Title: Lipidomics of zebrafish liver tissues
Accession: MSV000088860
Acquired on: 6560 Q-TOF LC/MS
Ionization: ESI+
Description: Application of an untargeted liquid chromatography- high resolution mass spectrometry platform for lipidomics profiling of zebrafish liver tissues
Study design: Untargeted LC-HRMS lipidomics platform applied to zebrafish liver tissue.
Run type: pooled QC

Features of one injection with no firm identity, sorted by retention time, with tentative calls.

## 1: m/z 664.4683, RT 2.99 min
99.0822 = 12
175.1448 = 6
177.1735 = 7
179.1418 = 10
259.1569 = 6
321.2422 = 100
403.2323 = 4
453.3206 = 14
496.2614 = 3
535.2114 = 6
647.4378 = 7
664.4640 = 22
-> Likely formula C34H62O11 ([M+NH4]+, ion C34H66NO11+). A better scan would help confirm this. Estimated probability 0.73.
Ranked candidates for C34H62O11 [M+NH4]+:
- CCCCCCCCc1ccc(OCCOCCOCCOCCOCCOCCOCCOCCOCCOCCO)cc1, p=0.21
- Oxtoxynol-10, CC(C)(C)CC(C)(C)c1ccc(OCCOCCOCCOCCOCCOCCOCCOCCOCCOCCO)cc1, p=0.05
- CC(C)CCCCCc1ccc(OCCOCCOCCOCCOCCOCCOCCOCCOCCOCCO)cc1, p=0.03
- other, p=0.71

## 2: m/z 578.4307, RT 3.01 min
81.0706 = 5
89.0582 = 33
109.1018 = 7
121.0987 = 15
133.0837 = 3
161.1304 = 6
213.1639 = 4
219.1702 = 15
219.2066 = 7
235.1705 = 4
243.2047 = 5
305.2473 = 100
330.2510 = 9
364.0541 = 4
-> Ion formula probably C28H61NNaO9+. Another ion of the same compound would help confirm this. Estimated probability 0.59.

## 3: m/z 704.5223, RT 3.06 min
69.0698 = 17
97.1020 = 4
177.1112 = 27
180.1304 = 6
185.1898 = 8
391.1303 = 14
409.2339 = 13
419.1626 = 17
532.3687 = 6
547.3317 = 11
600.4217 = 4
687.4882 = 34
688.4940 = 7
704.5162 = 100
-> Neutral losses: NH3 to 687.4882. Likely formula C34H70O13 ([M+NH4]+, ion C34H74NO13+). A better scan would help confirm this. Estimated probability 0.73.
Ranked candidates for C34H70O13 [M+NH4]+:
- CCCCCCCCCCOCCOCCOCCOCCOCCOCCOCCOCCOCCOCCOCCOCCO, p=0.33
- other, p=0.67

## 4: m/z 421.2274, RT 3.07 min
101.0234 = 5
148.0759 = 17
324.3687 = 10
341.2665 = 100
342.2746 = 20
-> Neutral losses: SO3 to 341.2665. [M+Na]+ of C18H38O7S; a weak lead is 2-[2-(2-dodecoxyethoxy)ethoxy]ethyl hydrogen sulfate, CCCCCCCCCCCCOCCOCCOCCOS(=O)(=O)O or something close to it. A better scan would help confirm this. Estimated probability 0.68.
Ranked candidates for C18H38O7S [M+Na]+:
- 2-[2-(2-dodecoxyethoxy)ethoxy]ethyl hydrogen sulfate, CCCCCCCCCCCCOCCOCCOCCOS(=O)(=O)O, p=0.68
- other, p=0.32

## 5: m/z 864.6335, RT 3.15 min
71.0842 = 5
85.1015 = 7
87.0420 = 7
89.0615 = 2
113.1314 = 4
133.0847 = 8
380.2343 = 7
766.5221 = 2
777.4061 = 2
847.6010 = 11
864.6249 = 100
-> Neutral losses: NH3 to 847.6010. [M+NH4]+ of C42H86O16; a weak lead is CCCCCCCCCCCCOCCOCCOCCOCCOCCOCCOCCOCCOCCOCCOCCOCCOCCOCCOCCO or something close to it. A better scan would help confirm this. Estimated probability 0.66.
Ranked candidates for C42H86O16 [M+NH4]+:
- CCCCCCCCCCCCOCCOCCOCCOCCOCCOCCOCCOCCOCCOCCOCCOCCOCCOCCOCCO, p=0.66
- other, p=0.34

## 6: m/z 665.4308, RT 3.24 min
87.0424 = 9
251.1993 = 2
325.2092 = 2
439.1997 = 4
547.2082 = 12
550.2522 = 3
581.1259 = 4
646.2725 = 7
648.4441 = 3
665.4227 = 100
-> Ion formula probably C32H66KO11+. Another ion of the same compound would help confirm this.

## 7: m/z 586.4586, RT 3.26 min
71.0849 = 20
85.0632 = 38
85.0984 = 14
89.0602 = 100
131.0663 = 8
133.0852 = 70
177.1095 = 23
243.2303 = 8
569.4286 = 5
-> [M+NH4]+ of C29H60O10; a weak lead is CCCCCCCCCCCOCCOCCOCCOCCOCCOCCOCCOCCOCCO or something close to it. Likely class: Organooxygen compounds. Estimated probability 0.51.
Ranked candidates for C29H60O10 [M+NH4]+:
- CCCCCCCCCCCOCCOCCOCCOCCOCCOCCOCCOCCOCCO, p=0.51
- other, p=0.49

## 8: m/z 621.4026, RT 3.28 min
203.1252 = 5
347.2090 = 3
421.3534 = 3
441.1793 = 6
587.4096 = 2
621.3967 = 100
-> Ion formula probably C30H62KO10+. Another ion of the same compound would help confirm this.

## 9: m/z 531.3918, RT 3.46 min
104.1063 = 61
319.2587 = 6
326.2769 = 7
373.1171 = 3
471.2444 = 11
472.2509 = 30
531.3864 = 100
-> The ion is C27H56NaO8+. Another ion of the same compound would help confirm this. Much of the strong signal is not assigned to this ion.

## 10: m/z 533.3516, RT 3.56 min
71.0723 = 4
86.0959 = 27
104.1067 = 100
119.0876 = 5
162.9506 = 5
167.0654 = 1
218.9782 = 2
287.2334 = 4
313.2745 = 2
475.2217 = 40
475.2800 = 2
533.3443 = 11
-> Fragments with one fitting formula: 104.1067 C5H14NO+, 86.0959 C5H12N+. Possible markers: 104.1067 (choline), 86.0959 (leucine or isoleucine immonium).

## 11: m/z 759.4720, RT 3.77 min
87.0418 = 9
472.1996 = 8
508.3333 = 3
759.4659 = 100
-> Ion formula probably C38H72KO12+. Another ion of the same compound would help confirm this.

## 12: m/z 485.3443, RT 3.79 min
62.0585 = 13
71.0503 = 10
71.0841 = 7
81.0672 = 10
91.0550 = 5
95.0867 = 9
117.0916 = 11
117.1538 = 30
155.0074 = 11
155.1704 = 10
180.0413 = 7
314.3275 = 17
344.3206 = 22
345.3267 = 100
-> Neutral losses: C2H8NO4P to 344.3206. Fragments with one fitting formula: 117.0916 C6H13O2+, 91.0550 C7H7+.

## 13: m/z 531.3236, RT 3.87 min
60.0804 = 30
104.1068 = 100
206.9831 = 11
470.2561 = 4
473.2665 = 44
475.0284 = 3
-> Fragments with one fitting formula: 104.1068 C5H14NO+, 60.0804 C3H10N+. Possible markers: 104.1068 (choline).

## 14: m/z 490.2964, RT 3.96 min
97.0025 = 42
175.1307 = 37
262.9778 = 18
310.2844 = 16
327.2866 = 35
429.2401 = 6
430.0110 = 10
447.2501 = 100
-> Tentatively the lipid LPE 17:0 (C22H46NO7P, [M+Na]+).

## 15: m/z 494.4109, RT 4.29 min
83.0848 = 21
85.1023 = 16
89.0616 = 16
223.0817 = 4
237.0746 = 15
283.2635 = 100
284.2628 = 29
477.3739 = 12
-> The ion is C26H56NO7+. Much of the strong signal is not assigned to this ion.

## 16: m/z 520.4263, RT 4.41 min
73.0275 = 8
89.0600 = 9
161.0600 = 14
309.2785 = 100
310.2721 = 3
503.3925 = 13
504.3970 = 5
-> Likely formula C28H54O7 ([M+NH4]+, ion C28H58NO7+). Much of the strong signal is not assigned to this ion.

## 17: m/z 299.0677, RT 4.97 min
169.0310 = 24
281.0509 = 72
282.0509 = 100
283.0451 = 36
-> Reads as siloxane background ion. A better scan would help confirm this. Estimated probability 0.93.

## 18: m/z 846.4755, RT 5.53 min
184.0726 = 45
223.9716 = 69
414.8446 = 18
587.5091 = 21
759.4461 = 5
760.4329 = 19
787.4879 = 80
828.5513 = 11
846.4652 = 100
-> Ion formula probably C44H74KNO10P+. Another ion of the same compound would help confirm this. Estimated probability 0.51.

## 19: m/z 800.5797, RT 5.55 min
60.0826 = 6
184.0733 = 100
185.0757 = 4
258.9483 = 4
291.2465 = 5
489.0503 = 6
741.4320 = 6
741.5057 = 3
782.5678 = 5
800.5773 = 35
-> Likely the lipid PC 36:3;O (C44H82NO9P, [M+H]+). Estimated probability 0.86.

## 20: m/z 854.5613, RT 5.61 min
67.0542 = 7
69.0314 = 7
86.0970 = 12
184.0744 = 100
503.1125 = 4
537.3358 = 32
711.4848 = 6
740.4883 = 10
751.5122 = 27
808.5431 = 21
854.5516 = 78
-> Ion formula probably C46H81NO11P+. Estimated probability 0.77.
Ranked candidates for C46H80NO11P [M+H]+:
- CCC=CCC(O)C=CC1C2CC(OO2)C1CC=CCCCC(=O)OC(COC(=O)CCCCCCCC=CCCCCCCCC)COP(=O)([O-])OCC[N+](C)(C)C, p=0.10
- PC(18:4(6Z,9Z,12Z,15Z)/PGF1alpha), CCC=CCC=CCC=CCC=CCCCCC(=O)OCC(COP(=O)([O-])OCC[N+](C)(C)C)OC(=O)CCCCCCC1C(O)CC(O)C1C=CC(O)CCCCC, p=0.08
- other, p=0.82

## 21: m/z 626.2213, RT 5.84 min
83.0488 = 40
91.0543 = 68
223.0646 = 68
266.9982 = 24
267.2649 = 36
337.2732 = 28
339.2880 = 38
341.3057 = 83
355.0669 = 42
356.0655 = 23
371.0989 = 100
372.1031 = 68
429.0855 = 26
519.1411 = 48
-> Reads as siloxane background ion. A better scan would help confirm this. Estimated probability 0.93.

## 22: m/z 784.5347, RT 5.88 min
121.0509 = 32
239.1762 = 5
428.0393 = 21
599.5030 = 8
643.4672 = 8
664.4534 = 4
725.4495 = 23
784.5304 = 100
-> Ion formula probably C44H76NNaO7P+. A better scan would help confirm this.

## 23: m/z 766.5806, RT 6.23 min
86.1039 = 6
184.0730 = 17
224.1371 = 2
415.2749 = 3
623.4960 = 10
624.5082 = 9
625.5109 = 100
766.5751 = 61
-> Ion formula probably C44H81NO7P+. Estimated probability 0.62.

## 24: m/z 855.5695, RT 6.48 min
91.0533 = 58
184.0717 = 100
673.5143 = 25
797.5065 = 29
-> Ion formula probably C47H81N2NaO8P+. Another ion of the same compound would help confirm this. Estimated probability 0.59.

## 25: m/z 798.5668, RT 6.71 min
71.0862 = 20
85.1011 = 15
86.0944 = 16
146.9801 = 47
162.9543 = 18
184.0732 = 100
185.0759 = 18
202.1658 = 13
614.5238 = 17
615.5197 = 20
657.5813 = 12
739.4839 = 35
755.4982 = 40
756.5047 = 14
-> Neutral losses: C3H9N to 739.4839. Fragments with one fitting formula: 85.1011 C6H13+, 71.0862 C5H11+.

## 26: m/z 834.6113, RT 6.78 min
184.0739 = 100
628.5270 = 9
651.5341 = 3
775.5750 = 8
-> Likely the lipid PC 40:6 (C48H84NO8P, [M+H]+). A better scan would help confirm this. Estimated probability 0.77.

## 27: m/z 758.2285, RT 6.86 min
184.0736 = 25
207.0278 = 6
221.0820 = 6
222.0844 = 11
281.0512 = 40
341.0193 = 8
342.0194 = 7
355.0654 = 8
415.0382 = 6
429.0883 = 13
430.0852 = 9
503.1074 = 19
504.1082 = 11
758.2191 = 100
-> Reads as siloxane background ion. Estimated probability 0.95.

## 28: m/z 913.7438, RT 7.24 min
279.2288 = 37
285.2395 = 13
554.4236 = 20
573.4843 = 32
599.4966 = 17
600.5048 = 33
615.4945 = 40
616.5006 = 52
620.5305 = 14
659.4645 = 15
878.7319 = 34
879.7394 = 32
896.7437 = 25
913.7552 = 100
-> Ion formula probably C52H102N2O8P+. Another ion of the same compound would help confirm this.

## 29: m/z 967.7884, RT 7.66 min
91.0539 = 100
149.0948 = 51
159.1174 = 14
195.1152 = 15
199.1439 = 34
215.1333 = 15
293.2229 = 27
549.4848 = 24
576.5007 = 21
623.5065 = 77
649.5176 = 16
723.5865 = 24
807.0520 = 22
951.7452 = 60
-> Fragments with one fitting formula: 159.1174 C12H15+, 91.0539 C7H7+. Possible markers: 91.0539 (benzyl or tropylium).
